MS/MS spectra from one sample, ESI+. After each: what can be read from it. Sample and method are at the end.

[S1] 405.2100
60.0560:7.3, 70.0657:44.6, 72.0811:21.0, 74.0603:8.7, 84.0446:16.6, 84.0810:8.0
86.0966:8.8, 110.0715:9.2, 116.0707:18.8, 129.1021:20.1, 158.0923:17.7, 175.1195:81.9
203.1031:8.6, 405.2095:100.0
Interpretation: C15H29N6O7+; most likely C15H28N6O7 as [M+H]+. No structure assigned. Estimated probability 0.90. Observed at 43 s.
Candidates for C15H28N6O7 [M+H]+, with the chance of each: Thr-Glu-Arg, CC(O)C(N)C(=O)NC(CCC(=O)O)C(=O)NC(CCCN=C(N)N)C(=O)O, p=0.50; none of these, p=0.50
Peak formulas, by exact mass: 70.0657 C4H8N+; 72.0811 C4H10N+; 74.0603 C3H8NO+; 84.0446 C4H6NO+; 84.0810 C5H10N+; 86.0966 C5H12N+; 110.0715 C5H8N3+; 116.0707 C5H10NO2+; 129.1021 C6H13N2O+; 158.0923 C6H12N3O2+; 175.1195 C6H15N4O2+; 203.1031 C8H15N2O4+; 405.2095 C15H29N6O7+ precursor

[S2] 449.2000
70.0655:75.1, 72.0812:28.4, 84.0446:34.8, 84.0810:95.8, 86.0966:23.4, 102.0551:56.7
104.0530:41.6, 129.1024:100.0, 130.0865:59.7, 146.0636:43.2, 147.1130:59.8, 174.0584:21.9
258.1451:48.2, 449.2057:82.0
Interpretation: Low-mass fragments fit 147.1130 C6H15N2O2+, 130.0865 C6H12NO2+, 129.1024 C6H13N2O+, 102.0551 C4H8NO2+, 86.0966 C5H12N+, 84.0810 C5H10N+, 84.0446 C4H6NO+, 72.0812 C4H10N+, 70.0655 C4H8N+. Often a marker: 86.0966 (leucine or isoleucine immonium), 84.0810 (lysine or pipecolate immonium), 84.0446 (glutamate or glutamine fragment); isomers are possible. Observed at 28 s.

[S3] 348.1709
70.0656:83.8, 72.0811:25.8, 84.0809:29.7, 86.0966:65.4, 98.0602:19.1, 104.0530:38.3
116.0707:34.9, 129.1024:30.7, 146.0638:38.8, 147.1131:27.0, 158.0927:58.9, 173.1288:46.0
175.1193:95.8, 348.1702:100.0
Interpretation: Ion formula probably C13H26N5O4S+. Estimated probability 0.68. Observed at 28 s.
Peak formulas, by exact mass: 70.0656 C4H8N+; 72.0811 C4H10N+; 84.0809 C5H10N+; 86.0966 C5H12N+; 98.0602 C5H8NO+; 104.0530 C4H10NS+; 116.0707 C5H10NO2+; 129.1024 C6H13N2O+; 146.0638 C6H12NOS+; 147.1131 C6H15N2O2+; 158.0927 C6H12N3O2+; 173.1288 C8H17N2O2+; 175.1193 C6H15N4O2+; 348.1702 C13H26N5O4S+ precursor

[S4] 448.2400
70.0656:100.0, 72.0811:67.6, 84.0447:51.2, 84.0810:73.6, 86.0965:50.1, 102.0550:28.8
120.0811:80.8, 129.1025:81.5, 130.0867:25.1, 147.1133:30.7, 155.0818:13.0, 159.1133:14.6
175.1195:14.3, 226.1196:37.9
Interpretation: Ion formula probably C18H34N5O8+. Estimated probability 0.55. Observed at 38 s.
Peak formulas, by exact mass: 70.0656 C4H8N+; 72.0811 C4H10N+; 84.0447 C4H6NO+; 84.0810 C5H10N+; 86.0965 C5H12N+; 102.0550 C4H8NO2+; 120.0811 C8H10N+; 129.1025 C6H13N2O+; 130.0867 C6H12NO2+; 147.1133 C6H15N2O2+; 155.0818 C7H11N2O2+; 159.1133 C7H15N2O2+; 175.1195 C6H15N4O2+; 226.1196 C10H16N3O3+

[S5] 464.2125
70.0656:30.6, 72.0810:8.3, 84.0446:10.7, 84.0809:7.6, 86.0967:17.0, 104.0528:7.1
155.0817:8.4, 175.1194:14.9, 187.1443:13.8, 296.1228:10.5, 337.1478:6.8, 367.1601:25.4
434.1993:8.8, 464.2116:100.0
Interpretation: C19H31N5NaO7+; most likely C19H31N5O7 as [M+Na]+. No structure assigned. Estimated probability 0.75. Observed at 31 s.
Candidates for C19H31N5O7 [M+Na]+, with the chance of each: CC(NC(=O)C1CCCN1C(=O)C(C)NC(=O)C(N)CO)C(=O)N1CCCC1C(=O)O (in silico), p=0.08; CC(N)C(=O)NC(CO)C(=O)N1CCCC1C(=O)NC(C)C(=O)N1CCCC1C(=O)O (in silico), p=0.05; none of these, p=0.87
Peak formulas, by exact mass: 70.0656 C4H8N+; 72.0810 C4H10N+; 84.0446 C4H6NO+; 84.0809 C5H10N+; 86.0967 C5H12N+; 155.0817 C7H11N2O2+; 175.1194 C6H15N4O2+; 187.1443 C9H19N2O2+; 296.1228 C11H19N3NaO5+; 337.1478 C13H22N4NaO5+; 367.1601 C14H24N4NaO6+; 464.2116 C19H31N5NaO7+ precursor

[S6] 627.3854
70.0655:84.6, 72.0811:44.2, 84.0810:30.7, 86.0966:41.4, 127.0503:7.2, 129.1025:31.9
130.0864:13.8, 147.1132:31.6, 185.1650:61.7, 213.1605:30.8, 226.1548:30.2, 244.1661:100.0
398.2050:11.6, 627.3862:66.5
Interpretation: C28H51N8O8+; most likely C28H50N8O8 as [M+H]+. No structure assigned. Estimated probability 0.80. Observed at 29 s.
Peak formulas, by exact mass: 70.0655 C4H8N+; 72.0811 C4H10N+; 84.0810 C5H10N+; 86.0966 C5H12N+; 127.0503 C5H7N2O2+; 129.1025 C6H13N2O+; 130.0864 C6H12NO2+; 147.1132 C6H15N2O2+; 185.1650 C10H21N2O+; 213.1605 C11H21N2O2+; 226.1548 C11H20N3O2+; 244.1661 C11H22N3O3+; 398.2050 C17H28N5O6+; 627.3862 C28H51N8O8+ precursor

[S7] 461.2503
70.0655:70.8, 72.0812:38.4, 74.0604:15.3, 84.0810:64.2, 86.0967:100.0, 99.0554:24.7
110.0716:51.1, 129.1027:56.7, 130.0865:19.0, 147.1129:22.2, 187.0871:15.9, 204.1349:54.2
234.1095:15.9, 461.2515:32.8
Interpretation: Ion formula probably C22H33N6O5+. Possibly formed in the source. Estimated probability 0.87. Observed at 36 s.
Peak formulas, by exact mass: 70.0655 C4H8N+; 72.0812 C4H10N+; 74.0604 C3H8NO+; 84.0810 C5H10N+; 86.0967 C5H12N+; 99.0554 C4H7N2O+; 110.0716 C5H8N3+; 129.1027 C6H13N2O+; 130.0865 C6H12NO2+; 147.1129 C6H15N2O2+; 187.0871 C11H11N2O+; 204.1349 C8H18N3O3+; 234.1095 C8H16N3O5+; 461.2515 C22H33N6O5+ precursor

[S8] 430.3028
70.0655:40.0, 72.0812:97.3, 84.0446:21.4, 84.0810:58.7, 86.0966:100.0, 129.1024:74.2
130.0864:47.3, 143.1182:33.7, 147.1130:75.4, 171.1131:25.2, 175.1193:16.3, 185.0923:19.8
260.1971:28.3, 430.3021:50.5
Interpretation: [M+H]+ of C20H39N5O5; a weak lead is CCC(C)C(N)C(=O)NC(C(=O)NC(C)C(=O)NC(CCCCN)C(=O)O)C(C)C or something close to it. Likely class: Polypeptides. Estimated probability 0.52. Observed at 28 s.
Peak formulas, by exact mass: 70.0655 C4H8N+; 72.0812 C4H10N+; 84.0446 C4H6NO+; 84.0810 C5H10N+; 86.0966 C5H12N+; 129.1024 C6H13N2O+; 130.0864 C6H12NO2+; 143.1182 C7H15N2O+; 147.1130 C6H15N2O2+; 171.1131 C8H15N2O2+; 175.1193 C6H15N4O2+; 185.0923 C8H13N2O3+; 260.1971 C12H26N3O3+; 430.3021 C20H40N5O5+ precursor

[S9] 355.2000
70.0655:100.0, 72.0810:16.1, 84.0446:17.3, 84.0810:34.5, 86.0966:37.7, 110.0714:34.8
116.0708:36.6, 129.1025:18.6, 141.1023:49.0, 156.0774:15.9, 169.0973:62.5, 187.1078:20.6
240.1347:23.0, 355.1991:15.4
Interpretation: [M+H]+ of C16H26N4O5; a weak lead is CC(N)C(=O)N1CCCC1C(=O)NC(C)C(=O)N1CCCC1C(=O)O or something close to it. Likely class: Polypeptides. Estimated probability 0.55. Observed at 28 s.
Candidates for C16H26N4O5 [M+H]+, with the chance of each: CC(N)C(=O)N1CCCC1C(=O)NC(C)C(=O)N1CCCC1C(=O)O, p=0.55; none of these, p=0.45
Peak formulas, by exact mass: 70.0655 C4H8N+; 72.0810 C4H10N+; 84.0446 C4H6NO+; 84.0810 C5H10N+; 86.0966 C5H12N+; 110.0714 C5H8N3+; 116.0708 C5H10NO2+; 129.1025 C6H13N2O+; 141.1023 C7H13N2O+; 156.0774 C6H10N3O2+; 169.0973 C8H13N2O2+; 187.1078 C8H15N2O3+; 240.1347 C11H18N3O3+; 355.1991 C16H27N4O5+ precursor

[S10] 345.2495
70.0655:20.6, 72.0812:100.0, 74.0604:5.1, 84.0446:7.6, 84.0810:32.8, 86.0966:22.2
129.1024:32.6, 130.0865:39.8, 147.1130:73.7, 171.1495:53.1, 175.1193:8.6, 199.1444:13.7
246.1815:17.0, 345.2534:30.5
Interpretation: [M+H]+ of C16H32N4O4; a weak lead is valylvalyllysine, CC(C)C(N)C(=O)NC(C(=O)NC(CCCCN)C(=O)O)C(C)C or something close to it. Likely class: Polypeptides. Estimated probability 0.65. Observed at 29 s.
Candidates for C16H32N4O4 [M+H]+, with the chance of each: valylvalyllysine, CC(C)C(N)C(=O)NC(C(=O)NC(CCCCN)C(=O)O)C(C)C, p=0.65; none of these, p=0.35
Peak formulas, by exact mass: 70.0655 C4H8N+; 72.0812 C4H10N+; 74.0604 C3H8NO+; 84.0446 C4H6NO+; 84.0810 C5H10N+; 86.0966 C5H12N+; 129.1024 C6H13N2O+; 130.0865 C6H12NO2+; 147.1130 C6H15N2O2+; 171.1495 C9H19N2O+; 175.1193 C6H15N4O2+; 199.1444 C10H19N2O2+; 246.1815 C11H24N3O3+; 345.2534 C16H33N4O4+ precursor

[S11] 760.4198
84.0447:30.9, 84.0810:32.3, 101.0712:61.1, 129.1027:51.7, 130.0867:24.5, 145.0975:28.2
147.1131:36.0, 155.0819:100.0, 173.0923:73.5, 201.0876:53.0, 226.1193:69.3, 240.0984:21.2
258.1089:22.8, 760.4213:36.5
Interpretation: C32H58N9O12+; most likely C32H57N9O12 as [M+H]+. No structure assigned. Likely class: Carboxylic acids and derivatives. Estimated probability 0.83. Observed at 27 s.
Peak formulas, by exact mass: 84.0447 C4H6NO+; 84.0810 C5H10N+; 101.0712 C4H9N2O+; 129.1027 C6H13N2O+; 130.0867 C6H12NO2+; 145.0975 C6H13N2O2+; 147.1131 C6H15N2O2+; 155.0819 C7H11N2O2+; 173.0923 C7H13N2O3+; 201.0876 C8H13N2O4+; 226.1193 C10H16N3O3+; 240.0984 C10H14N3O4+; 258.1089 C10H16N3O5+; 760.4213 C32H58N9O12+ precursor

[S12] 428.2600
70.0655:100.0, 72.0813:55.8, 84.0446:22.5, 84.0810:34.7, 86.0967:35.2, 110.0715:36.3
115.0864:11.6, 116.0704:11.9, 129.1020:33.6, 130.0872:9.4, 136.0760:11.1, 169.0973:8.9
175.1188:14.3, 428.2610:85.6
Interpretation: C18H34N7O5+; most likely C18H33N7O5 as [M+H]+. No structure assigned. Estimated probability 0.80. Observed at 38 s.
Candidates for C18H33N7O5 [M+H]+, with the chance of each: CC(C)C(N)C(=O)NCC(=O)NC(CCCNC(=N)N)C(=O)N1CCCC1C(=O)O (in silico), p=0.10; none of these, p=0.90
Peak formulas, by exact mass: 70.0655 C4H8N+; 72.0813 C4H10N+; 84.0446 C4H6NO+; 84.0810 C5H10N+; 86.0967 C5H12N+; 110.0715 C5H8N3+; 115.0864 C5H11N2O+; 116.0704 C5H10NO2+; 129.1020 C6H13N2O+; 130.0872 C6H12NO2+; 136.0760 C8H10NO+; 169.0973 C8H13N2O2+; 175.1188 C6H15N4O2+; 428.2610 C18H34N7O5+ precursor

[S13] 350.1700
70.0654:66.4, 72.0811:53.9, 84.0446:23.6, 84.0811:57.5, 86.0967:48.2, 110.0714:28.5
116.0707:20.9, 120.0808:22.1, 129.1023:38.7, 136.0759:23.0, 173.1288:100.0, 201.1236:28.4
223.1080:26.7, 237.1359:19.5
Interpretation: Ion formula probably C17H24N3O5+. A better scan would help confirm this. Estimated probability 0.67. Observed at 41 s.
Candidates for C17H23N3O5 [M+H]+, with the chance of each: Pro-Tyr-Ala, CC(NC(=O)C(Cc1ccc(O)cc1)NC(=O)C1CCCN1)C(=O)O, p=0.41; none of these, p=0.59
Peak formulas, by exact mass: 70.0654 C4H8N+; 72.0811 C4H10N+; 84.0446 C4H6NO+; 84.0811 C5H10N+; 86.0967 C5H12N+; 110.0714 C5H8N3+; 116.0707 C5H10NO2+; 120.0808 C8H10N+; 129.1023 C6H13N2O+; 136.0759 C8H10NO+; 173.1288 C8H17N2O2+; 201.1236 C9H17N2O3+; 223.1080 C11H15N2O3+; 237.1359 C13H19NO3+•

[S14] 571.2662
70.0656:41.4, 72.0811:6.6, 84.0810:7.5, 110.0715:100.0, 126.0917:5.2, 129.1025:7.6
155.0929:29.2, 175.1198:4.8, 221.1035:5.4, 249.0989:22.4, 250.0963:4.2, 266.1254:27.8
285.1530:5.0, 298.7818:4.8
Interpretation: [M+H]+ of C23H38N8O7S; a weak lead is CSCCC(NC(=O)C(NC(=O)CNC(=O)C(CCC(N)=O)NC(=O)C(N)Cc1cnc[nH]1)C(C)C)C(=O)O or something close to it. Likely class: Polypeptides. Estimated probability 0.60. Observed at 34 s.
Candidates for C23H38N8O7S [M+H]+, with the chance of each: CSCCC(NC(=O)C(NC(=O)CNC(=O)C(CCC(N)=O)NC(=O)C(N)Cc1cnc[nH]1)C(C)C)C(=O)O, p=0.60; none of these, p=0.40
Peak formulas, by exact mass: 70.0656 C4H8N+; 72.0811 C4H10N+; 84.0810 C5H10N+; 110.0715 C5H8N3+; 126.0917 C7H12NO+; 129.1025 C6H13N2O+; 155.0929 C6H11N4O+; 175.1198 C6H15N4O2+; 221.1035 C10H13N4O2+; 249.0989 C11H13N4O3+; 266.1254 C11H16N5O3+

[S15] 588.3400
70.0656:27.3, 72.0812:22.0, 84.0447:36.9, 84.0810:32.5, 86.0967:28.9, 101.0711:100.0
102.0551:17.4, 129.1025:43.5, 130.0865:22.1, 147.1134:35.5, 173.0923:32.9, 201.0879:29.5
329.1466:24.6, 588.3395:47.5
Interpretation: Tentative formulas, best first: C30H46N5O7+ 0.09. Low-mass fragments fit 173.0923 C7H13N2O3+, 147.1134 C6H15N2O2+, 130.0865 C6H12NO2+, 129.1025 C6H13N2O+, 102.0551 C4H8NO2+, 101.0711 C4H9N2O+, 86.0967 C5H12N+, 84.0810 C5H10N+, 84.0447 C4H6NO+, 72.0812 C4H10N+, 70.0656 C4H8N+. Often a marker: 86.0967 (leucine or isoleucine immonium), 84.0810 (lysine or pipecolate immonium), 84.0447 (glutamate or glutamine fragment); isomers are possible. Observed at 28 s.

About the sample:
Source: Mus musculus
MS platform: Q Exactive
Preparation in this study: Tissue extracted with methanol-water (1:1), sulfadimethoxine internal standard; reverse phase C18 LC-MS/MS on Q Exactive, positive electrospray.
Extract: methanol-water (1:1)
Material: colon
Method: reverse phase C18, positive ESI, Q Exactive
Study: ABX 3D Mouse Plates 1-16
MassIVE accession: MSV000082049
